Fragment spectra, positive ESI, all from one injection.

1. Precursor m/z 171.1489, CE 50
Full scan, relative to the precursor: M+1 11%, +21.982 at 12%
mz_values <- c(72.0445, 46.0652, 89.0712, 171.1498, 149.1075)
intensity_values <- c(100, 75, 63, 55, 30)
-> Main product ions: 89.0712 C3H9N2O+, 72.0445 C3H6NO+, 46.0652 C2H8N+. Ion C9H19N2O+, likely [M+H]+ of C9H18N2O; structure open. Likely class: Organic carbonic acids and derivatives. Retention time: 11.5 min.
Chance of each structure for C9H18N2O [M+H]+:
- 27% 3-Cyclohexyl-1,1-dimethylurea, CN(C)C(=O)NC1CCCCC1
- 73% none of these

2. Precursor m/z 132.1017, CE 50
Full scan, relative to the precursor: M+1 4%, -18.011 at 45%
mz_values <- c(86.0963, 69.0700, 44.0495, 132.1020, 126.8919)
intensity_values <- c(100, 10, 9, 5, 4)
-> Precursor loses CH2O2 to 86.0963. [M+H]+ of C6H13NO2; probably Leucine, CC(C)CC(N)C(=O)O or a near isomer. Retention time: 11.5 min.
Chance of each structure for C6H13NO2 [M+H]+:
- 82% Leucine, CC(C)CC(N)C(=O)O
- 18% none of these

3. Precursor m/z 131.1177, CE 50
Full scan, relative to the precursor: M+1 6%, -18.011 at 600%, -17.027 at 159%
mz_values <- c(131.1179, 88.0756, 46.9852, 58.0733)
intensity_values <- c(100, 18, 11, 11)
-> Ion C6H15N2O+, likely [M+H]+ of C6H14N2O; structure open. Retention time: 11.6 min.

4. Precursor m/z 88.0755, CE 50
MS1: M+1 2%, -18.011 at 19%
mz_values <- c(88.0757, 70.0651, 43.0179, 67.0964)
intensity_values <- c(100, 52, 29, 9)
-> Precursor loses H2O to 70.0651, C2H7N to 43.0179. Peaks explained: 70.0651 C4H8N+, 43.0179 C2H3O+. Ion C4H10NO+, likely [M+H]+ of C4H9NO; structure open. Retention time: 11.6 min.
Chance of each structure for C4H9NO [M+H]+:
- 10% 3-aminobut-3-en-2-ol, C=C(N)C(C)O
- 6% 2-(1-Aziridinyl)ethanol, OCCN1CC1
- 4% (1-methylaziridin-2-yl)methanol, CN1CC1CO
- 80% none of these

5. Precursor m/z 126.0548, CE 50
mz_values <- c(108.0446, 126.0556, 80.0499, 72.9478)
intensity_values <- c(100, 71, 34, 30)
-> Precursor loses H2O to 108.0446, CH2O2 to 80.0499. Peaks explained: 108.0446 C6H6NO+, 80.0499 C5H6N+. Ion C6H8NO2+, likely [M+H]+ of C6H7NO2; structure open. The spectrum may be mixed. Retention time: 11.5 min.

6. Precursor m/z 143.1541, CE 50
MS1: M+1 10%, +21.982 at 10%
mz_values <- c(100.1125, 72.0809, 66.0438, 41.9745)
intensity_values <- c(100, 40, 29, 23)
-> Ion C8H19N2+, likely [M+H]+ of C8H18N2; structure open. Retention time: 11.6 min.

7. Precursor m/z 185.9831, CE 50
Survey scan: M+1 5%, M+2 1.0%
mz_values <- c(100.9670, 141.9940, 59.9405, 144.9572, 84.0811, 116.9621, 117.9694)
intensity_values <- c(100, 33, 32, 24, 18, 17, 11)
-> Likely inorganic or metal-containing ion. Retention time: 11.5 min.

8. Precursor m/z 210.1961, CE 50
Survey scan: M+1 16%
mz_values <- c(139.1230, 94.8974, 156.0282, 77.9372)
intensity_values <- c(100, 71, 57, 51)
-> Ion formula probably C12H24N3+. A better scan would help confirm this. Some main peaks are unassigned, so the spectrum may be mixed. Retention time: 11.6 min.

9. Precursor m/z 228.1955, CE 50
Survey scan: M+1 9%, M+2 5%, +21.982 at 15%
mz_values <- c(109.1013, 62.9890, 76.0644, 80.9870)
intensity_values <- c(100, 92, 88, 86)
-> Ion formula C13H26NO2+; adduct and structure open. Some main peaks are unassigned, so the spectrum may be mixed. Retention time: 11.5 min.

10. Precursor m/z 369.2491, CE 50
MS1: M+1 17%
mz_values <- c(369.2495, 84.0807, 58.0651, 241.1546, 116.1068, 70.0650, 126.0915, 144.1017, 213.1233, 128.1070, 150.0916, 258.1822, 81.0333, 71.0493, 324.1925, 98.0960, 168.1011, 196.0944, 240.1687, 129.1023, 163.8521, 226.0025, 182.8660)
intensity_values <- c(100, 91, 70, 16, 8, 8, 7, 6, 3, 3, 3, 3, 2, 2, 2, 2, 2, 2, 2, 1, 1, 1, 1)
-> Ion formula probably C18H33N4O4+. Retention time: 11.5 min.

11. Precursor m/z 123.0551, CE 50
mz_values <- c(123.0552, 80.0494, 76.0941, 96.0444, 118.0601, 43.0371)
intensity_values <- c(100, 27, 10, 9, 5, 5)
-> Precursor loses HCN to 96.0444, HNCO to 80.0494. Fragments: 96.0444 C5H6NO+, 80.0494 C5H6N+. Tentatively Isonicotinamide, NC(=O)c1ccncc1 or a related isomer (C6H6N2O, [M+H]+). Retention time: 11.6 min.
Chance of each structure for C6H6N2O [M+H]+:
- 30% Nicotinamide, NC(=O)c1cccnc1
- 30% Isonicotinamide, NC(=O)c1ccncc1
- 3% 4H-pyrrolo[1,2-e][1,2,5]oxadiazine, C1=NOc2cccn2C1
- 37% none of these

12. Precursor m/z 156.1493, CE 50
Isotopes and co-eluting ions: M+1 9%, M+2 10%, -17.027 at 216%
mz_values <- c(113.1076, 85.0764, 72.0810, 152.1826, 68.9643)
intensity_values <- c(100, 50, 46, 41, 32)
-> Ion C8H18N3+, likely [M+H]+ of C8H17N3; structure open. Retention time: 11.5 min.
Chance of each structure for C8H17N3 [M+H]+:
- 14% 3-(ethylidenehydrazinylidene)-N-propylpropan-1-amine, CC=NN=CCCNCCC
- 5% 1,4,7-triazabicyclo[5.2.2]undecane, C1CN2CCN(CCN1)CC2
- 81% none of these

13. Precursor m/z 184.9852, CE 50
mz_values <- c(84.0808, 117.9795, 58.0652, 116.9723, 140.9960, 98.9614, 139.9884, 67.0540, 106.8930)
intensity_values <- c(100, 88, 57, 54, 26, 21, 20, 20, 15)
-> Likely inorganic or metal-containing ion. A better scan would help confirm this. The spectrum may be mixed. Retention time: 11.6 min.

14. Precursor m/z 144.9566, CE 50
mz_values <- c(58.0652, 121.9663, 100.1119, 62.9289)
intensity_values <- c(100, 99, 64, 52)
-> Likely inorganic or metal-containing ion. The spectrum may be mixed. Retention time: 11.5 min.

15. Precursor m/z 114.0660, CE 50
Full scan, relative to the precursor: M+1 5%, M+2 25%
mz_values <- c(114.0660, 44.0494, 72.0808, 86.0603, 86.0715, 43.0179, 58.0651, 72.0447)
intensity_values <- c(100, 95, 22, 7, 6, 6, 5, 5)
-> [M+H]+ of C4H7N3O, probably Creatinine, CN1CC(=O)NC1=N. Retention time: 11.5 min.
Chance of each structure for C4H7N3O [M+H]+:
- 87% Creatinine, CN1CC(=O)NC1=N
- 13% none of these

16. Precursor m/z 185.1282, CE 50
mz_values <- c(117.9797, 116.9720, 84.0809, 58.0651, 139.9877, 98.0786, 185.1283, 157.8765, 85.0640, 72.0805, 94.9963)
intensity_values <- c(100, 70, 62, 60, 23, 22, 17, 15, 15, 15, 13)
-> Assigned ions: 85.0640 C5H9O+, 84.0809 C5H10N+, 72.0805 C4H10N+, 58.0651 C3H8N+. Ion formula C9H17N2O2+; adduct and structure open. Some main peaks are unassigned, so the spectrum may be mixed. The spectrum may be mixed. Retention time: 11.5 min.

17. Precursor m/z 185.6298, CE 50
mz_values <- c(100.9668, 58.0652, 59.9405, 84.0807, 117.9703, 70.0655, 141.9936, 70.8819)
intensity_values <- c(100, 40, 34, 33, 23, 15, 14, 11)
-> No confident formula. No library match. The spectrum may be mixed. Retention time: 11.6 min.

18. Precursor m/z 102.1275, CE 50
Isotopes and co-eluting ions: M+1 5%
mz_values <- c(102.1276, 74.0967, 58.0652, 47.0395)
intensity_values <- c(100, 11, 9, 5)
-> Precursor loses C2H4 to 74.0967. Ion C6H16N+, likely [M+H]+ of C6H15N; structure open. Retention time: 11.5 min.
Chance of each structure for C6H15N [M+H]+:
- 41% Triethylamine, CCN(CC)CC
- 25% hexylamine, CCCCCCN
- 5% methanidyl(pentan-2-yl)azanium, [CH2-][NH2+]C(C)CCC
- 29% none of these

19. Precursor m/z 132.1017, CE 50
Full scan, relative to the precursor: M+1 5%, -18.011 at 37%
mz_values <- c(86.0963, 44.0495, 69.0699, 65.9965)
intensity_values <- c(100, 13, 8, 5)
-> Precursor loses CH2O2 to 86.0963. Fragment formulas: 86.0963 C5H12N+, 69.0699 C5H9+, 44.0495 C2H6N+. [M+H]+ of C6H13NO2; probably Leucine, CC(C)CC(N)C(=O)O or a near isomer. Retention time: 11.6 min.
Chance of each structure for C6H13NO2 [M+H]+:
- 82% Leucine, CC(C)CC(N)C(=O)O
- 18% none of these

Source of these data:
Organism: Homo sapiens (uninfected)
Acquired on: Thermo Orbitrap Exploris 240
Health: uninfected
Treatment: vehicle (DMSO)
Material: red blood cells
Time: 12 h
Sample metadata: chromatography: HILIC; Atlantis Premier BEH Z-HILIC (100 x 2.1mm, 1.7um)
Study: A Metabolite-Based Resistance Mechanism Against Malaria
